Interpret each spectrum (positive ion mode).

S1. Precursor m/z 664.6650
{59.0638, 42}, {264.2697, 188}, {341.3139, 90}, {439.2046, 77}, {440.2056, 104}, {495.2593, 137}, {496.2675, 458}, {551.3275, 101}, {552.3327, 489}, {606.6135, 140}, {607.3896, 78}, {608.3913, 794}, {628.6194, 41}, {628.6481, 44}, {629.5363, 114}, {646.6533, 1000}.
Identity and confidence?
Ion C43H86NO3+, likely [M+H]+ of C43H85NO3; structure open. RT = 8.6 min

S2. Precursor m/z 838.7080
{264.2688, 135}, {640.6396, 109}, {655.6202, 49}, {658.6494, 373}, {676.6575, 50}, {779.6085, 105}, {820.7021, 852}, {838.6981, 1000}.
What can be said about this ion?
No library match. No confident formula. Losses from the precursor: H2O to 820.7021, C6H12O6 to 658.6494. RT = 8.4 min

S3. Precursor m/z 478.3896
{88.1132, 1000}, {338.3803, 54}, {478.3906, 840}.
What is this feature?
Best ion formula, uncertain: C29H52NO4+. This scan alone may not settle the call. RT = 8.5 min.
Peaks: 88.1132: C5H14N+ | 338.3803: C23H48N+ | 478.3906: C29H52NO4+ precursor

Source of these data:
Species: Mus musculus
Study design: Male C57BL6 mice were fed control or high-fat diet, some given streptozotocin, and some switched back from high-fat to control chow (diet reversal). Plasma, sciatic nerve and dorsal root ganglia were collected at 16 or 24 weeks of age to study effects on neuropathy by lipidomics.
Sample metadata: time: 24 weeks of age; treatment: high-fat diet, diet reversed to control; material: sciatic nerve; strain: C57BL/6
Dataset: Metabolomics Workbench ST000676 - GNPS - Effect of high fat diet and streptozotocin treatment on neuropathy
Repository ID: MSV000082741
